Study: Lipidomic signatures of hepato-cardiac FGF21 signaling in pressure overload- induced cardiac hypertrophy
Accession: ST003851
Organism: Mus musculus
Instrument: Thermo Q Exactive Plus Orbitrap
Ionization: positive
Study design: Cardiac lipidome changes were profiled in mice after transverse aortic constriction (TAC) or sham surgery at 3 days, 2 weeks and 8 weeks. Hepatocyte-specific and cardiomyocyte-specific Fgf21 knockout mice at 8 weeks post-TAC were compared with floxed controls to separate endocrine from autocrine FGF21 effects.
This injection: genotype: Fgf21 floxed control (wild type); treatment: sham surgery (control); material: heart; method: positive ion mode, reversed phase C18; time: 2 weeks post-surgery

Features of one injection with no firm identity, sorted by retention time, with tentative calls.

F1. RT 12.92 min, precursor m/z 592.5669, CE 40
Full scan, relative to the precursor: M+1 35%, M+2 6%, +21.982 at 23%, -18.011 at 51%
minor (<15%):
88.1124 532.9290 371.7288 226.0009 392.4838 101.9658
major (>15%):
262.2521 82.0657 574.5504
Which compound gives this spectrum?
Composition C38H74NO3+; not identified further. A better scan would help confirm this.

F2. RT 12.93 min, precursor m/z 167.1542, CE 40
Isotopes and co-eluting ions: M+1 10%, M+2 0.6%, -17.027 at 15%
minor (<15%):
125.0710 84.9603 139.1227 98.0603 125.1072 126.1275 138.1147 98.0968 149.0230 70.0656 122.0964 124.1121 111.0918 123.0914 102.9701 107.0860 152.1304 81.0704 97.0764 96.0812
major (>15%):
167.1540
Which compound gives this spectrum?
Best ion formula, uncertain: C10H19N2+.

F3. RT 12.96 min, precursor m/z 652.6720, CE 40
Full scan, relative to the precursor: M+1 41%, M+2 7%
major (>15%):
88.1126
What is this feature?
Fragments with one fitting formula: 88.1126 C5H14N+. Tentative formulas, best first: C46H86N+ (score 0.25, explains 57%). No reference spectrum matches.

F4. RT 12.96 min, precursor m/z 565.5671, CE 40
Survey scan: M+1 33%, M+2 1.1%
minor (<15%):
57.0705 [C4H9+]
major (>15%):
282.2784 [C18H36NO+] 310.3097 [C20H40NO+] 281.2944 [C18H37N2+] 327.3358 309.3255 [C20H41N2+] 299.3050 [C18H39N2O+] 565.5646 [precursor]
What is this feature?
[M+H]+ of C36H72N2O2; probably N-[2-(hexadecanoylamino)ethyl]octadecanamide, CCCCCCCCCCCCCCCCCC(=O)NCCNC(=O)CCCCCCCCCCCCCCC or a near isomer. Likely class: Fatty Acyls. Estimated probability 0.73.
Chance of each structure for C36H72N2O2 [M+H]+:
  N-[2-(hexadecanoylamino)ethyl]octadecanamide, CCCCCCCCCCCCCCCCCC(=O)NCCNC(=O)CCCCCCCCCCCCCCC (0.73)
  something else (0.27)

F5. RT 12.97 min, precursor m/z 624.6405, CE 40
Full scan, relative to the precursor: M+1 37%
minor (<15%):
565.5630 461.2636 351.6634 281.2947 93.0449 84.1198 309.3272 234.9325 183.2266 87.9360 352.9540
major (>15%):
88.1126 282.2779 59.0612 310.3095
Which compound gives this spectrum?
Fragments with one fitting formula: 93.0449 C5H5N2+, 88.1126 C5H14N+, 59.0612 C2H7N2+. Formula: undetermined. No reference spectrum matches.

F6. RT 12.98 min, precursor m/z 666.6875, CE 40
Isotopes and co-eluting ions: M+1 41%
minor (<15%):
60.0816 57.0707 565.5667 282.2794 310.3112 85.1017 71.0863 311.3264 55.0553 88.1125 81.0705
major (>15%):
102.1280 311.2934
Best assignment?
Fragments with one fitting formula: 102.1280 C6H16N+, 60.0816 C3H10N+, 57.0707 C4H9+. Tentative formulas, best first: C42H88N3O2+ (score 0.08, explains 90%). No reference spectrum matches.

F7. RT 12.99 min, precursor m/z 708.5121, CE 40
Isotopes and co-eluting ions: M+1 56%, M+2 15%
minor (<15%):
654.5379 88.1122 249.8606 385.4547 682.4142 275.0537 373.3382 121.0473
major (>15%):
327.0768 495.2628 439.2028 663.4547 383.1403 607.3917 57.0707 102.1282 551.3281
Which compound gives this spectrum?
Neutral losses: C2H7N to 663.4547. Fragments with one fitting formula: 102.1282 C6H16N+, 88.1122 C5H14N+, 57.0707 C4H9+. Formula: undetermined. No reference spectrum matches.

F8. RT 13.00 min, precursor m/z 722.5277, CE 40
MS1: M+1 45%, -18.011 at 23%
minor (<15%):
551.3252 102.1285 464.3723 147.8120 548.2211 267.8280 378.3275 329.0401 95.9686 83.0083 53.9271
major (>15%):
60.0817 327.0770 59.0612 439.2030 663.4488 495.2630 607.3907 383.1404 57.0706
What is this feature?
Fragments with one fitting formula: 102.1285 C6H16N+, 60.0817 C3H10N+, 59.0612 C2H7N2+, 57.0706 C4H9+. Formula: undetermined. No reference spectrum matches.

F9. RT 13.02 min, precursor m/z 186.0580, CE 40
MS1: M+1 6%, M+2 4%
minor (<15%):
93.0577 [C6H7N+•] 115.9542 133.9646 168.0475 [C8H10NOS+] 59.9412 75.9358 144.9568 84.9600 117.9699 162.9668 93.9463 132.9568 116.9620 70.0657 72.0813 126.1275 156.9799
major (>15%):
186.0578 [precursor] 106.0654 [C7H8N+]
What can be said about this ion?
Best ion formula, uncertain: C8H12NO2S+. This spectrum alone may not be enough to confirm it. Estimated probability 0.68.

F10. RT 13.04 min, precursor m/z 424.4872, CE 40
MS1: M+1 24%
minor (<15%):
88.1128 [C5H14N+] 57.0706 [C4H9+] 228.2679 [C15H34N+] 239.1490 89.0603 71.0863 [C5H11+] 102.1284 [C6H16N+] 133.0858 108.8584 186.1287 161.8836 243.1118 63.0620 116.9873 61.9822
major (>15%):
424.4862 [precursor]
What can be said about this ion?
Composition C29H62N+; not identified further. Likely class: Organonitrogen compounds. A better scan would help confirm this. Estimated probability 0.97.
Chance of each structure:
  N-methyl-N-tetradecyltetradecan-1-amine, CCCCCCCCCCCCCCN(C)CCCCCCCCCCCCCC as [M+H]+ (0.09)
  butyl-didodecyl-methylazanium, CCCCCCCCCCCC[N+](C)(CCCC)CCCCCCCCCCCC as [M]+ (0.06)
  CCCCCCCCCCCCCC[N+](C)(CCCC)CCCCCCCCCC as [M]+ (in silico) (0.04)
  dimethyl-tetradecyl-tridecylazanium, CCCCCCCCCCCCCC[N+](C)(C)CCCCCCCCCCCCC as [M]+ (0.04)
  something else (0.77)

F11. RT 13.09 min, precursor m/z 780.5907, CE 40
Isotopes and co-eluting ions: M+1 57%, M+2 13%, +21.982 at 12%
minor (<15%):
69.0707 [C5H9+] 294.3137 57.0343 [C3H5O+] 88.1125 [C5H14N+]
major (>15%):
389.3036 184.0726 [C9H12O4+•] 639.5665 67.0550 [C5H7+] 417.3352 [C27H45O3+] 57.0707 [C4H9+] 79.0549 [C6H7+] 81.0704 [C6H9+] 86.0969 [C5H12N+] 71.0862 [C5H11+] 91.0546 [C7H7+] 55.0551 [C4H7+] 95.0858 [C7H11+] 93.0703 [C7H9+] 118.1228 [C6H16NO+] 392.2930 [C20H43NO4P+] 85.1018 [C6H13+] 102.1280 [C6H16N+]
What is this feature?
Best ion formula, uncertain: C45H83NO7P+. Estimated probability 0.52.

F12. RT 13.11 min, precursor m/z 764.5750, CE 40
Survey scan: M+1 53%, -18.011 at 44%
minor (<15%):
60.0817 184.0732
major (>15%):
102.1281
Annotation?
Fragments with one fitting formula: 102.1281 C6H16N+, 60.0817 C3H10N+. Formula: undetermined. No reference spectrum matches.

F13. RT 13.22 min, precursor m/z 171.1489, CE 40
minor (<15%):
171.1490 [precursor] 72.0451 [C3H6NO+] 89.0714 [C3H9N2O+] 72.0815 [C4H10N+] 55.0551 [C4H7+] 128.1434 [C8H18N+]
major (>15%):
100.1124 [C6H14N+]
Annotation?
Likely formula C9H18N2O ([M+H]+, ion C9H19N2O+). Estimated probability 0.87. The spectrum may be mixed.
Chance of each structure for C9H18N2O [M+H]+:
  2-amino-N-cyclohexylpropanamide, CC(N)C(=O)NC1CCCCC1 (0.21)
  something else (0.79)

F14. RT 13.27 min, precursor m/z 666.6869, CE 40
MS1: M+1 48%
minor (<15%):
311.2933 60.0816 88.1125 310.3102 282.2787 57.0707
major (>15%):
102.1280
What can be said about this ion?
Fragments with one fitting formula: 102.1280 C6H16N+, 88.1125 C5H14N+, 60.0816 C3H10N+. Tentative formulas, best first: C47H88N+ (score 0.27, explains 59%); C42H88N3O2+ (score 0.08, explains 92%). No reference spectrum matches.

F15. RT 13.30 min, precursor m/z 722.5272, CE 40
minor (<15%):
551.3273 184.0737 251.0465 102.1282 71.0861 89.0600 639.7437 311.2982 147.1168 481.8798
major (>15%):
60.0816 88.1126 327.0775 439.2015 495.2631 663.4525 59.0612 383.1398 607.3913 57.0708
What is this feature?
Fragments with one fitting formula: 102.1282 C6H16N+, 88.1126 C5H14N+, 60.0816 C3H10N+, 59.0612 C2H7N2+, 57.0708 C4H9+. Formula: undetermined. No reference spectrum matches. The spectrum may be mixed.

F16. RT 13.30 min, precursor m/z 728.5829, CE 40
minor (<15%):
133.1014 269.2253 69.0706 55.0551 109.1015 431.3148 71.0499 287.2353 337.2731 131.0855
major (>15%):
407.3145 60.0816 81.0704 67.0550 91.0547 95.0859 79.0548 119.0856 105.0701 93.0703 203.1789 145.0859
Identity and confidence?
Tentative formulas, best first: C45H78NO6+ (score 0.56, explains 93%). Assuming C45H78NO6+: assigned ions: 431.3148 C27H43O4+, 407.3145 C25H43O4+, 337.2731 C21H37O3+, 203.1789 C15H23+, 145.0859 C7H13O3+, 133.1014 C10H13+, 131.0855 C10H11+, 119.0856 C9H11+, 109.1015 C8H13+, 105.0701 C8H9+, 95.0859 C7H11+, 93.0703 C7H9+, 91.0547 C7H7+, 81.0704 C6H9+, 79.0548 C6H7+, 71.0499 C4H7O+, 69.0706 C5H9+, 67.0550 C5H7+, 55.0551 C4H7+. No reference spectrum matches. The spectrum may be mixed.

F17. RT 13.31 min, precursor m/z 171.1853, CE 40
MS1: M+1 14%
minor (<15%):
72.0451 89.0714 72.0814 [C4H10N+] 55.0551 [C4H7+] 128.1433 [C8H18N+] 171.1852 [precursor]
major (>15%):
100.1124 [C6H14N+]
Identity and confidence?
Likely formula C10H22N2 ([M+H]+, ion C10H23N2+). Estimated probability 0.89.

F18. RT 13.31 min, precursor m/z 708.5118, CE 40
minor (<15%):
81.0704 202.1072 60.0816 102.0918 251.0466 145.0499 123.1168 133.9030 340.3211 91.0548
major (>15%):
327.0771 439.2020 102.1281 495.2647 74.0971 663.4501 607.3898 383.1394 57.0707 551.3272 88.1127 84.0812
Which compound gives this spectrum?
Fragments with one fitting formula: 123.1168 C9H15+, 102.1281 C6H16N+, 91.0548 C7H7+, 88.1127 C5H14N+, 84.0812 C5H10N+, 81.0704 C6H9+, 74.0971 C4H12N+, 60.0816 C3H10N+, 57.0707 C4H9+. Tentative formulas, best first: C37H76NO7P2+ (score 0.34, explains 98%). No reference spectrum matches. The spectrum may be mixed.

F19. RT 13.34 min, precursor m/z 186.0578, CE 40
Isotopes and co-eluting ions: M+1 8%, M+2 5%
minor (<15%):
93.0577 [C6H7N+•] 115.9543 168.0474 [C8H10NOS+] 84.9602 133.9644 59.9411 75.9359 144.9568 72.0815 [C4H10N+] 117.9694 93.9462 70.0659 [C4H8N+] 126.1279 116.9624 162.9679 132.9568 98.0970 62.0034 80.0500 55.9514
major (>15%):
186.0578 [precursor] 106.0655 [C7H8N+]
Which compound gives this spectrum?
Best ion formula, uncertain: C8H12NO2S+. This spectrum alone may not be enough to confirm it. Estimated probability 0.59.

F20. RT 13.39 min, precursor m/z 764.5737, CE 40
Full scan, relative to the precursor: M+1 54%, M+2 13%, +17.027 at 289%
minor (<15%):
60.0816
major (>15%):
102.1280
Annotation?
Fragments with one fitting formula: 102.1280 C6H16N+, 60.0816 C3H10N+. Formula: undetermined. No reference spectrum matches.

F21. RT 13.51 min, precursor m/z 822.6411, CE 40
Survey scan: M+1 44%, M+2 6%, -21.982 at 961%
minor (<15%):
124.9997 [C2H6O4P+] 763.5569 484.3258 60.0815 [C3H10N+] 102.1285 [C6H16N+] 146.9816 57.0707 [C4H9+] 394.2719 [C19H41NO5P+] 71.0864 [C5H11+] 185.0767 67.0548 [C5H7+] 513.9230 243.7664 358.3929 473.7376
major (>15%):
822.6389 [precursor] 184.0728 [C5H15NO4P+] 86.0970 [C5H12N+] 88.1127 [C5H14N+]
What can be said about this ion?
Likely the lipid PC O-40:5 (C48H88NO7P, [M+H]+). Estimated probability 0.83.

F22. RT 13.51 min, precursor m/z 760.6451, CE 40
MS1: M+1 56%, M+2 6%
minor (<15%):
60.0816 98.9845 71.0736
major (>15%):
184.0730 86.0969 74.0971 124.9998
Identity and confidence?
Tentatively the lipid SM 38:1;O2 (C43H87N2O6P, [M+H]+). The selected precursor is its M+1 isotope peak. Estimated probability 0.59.
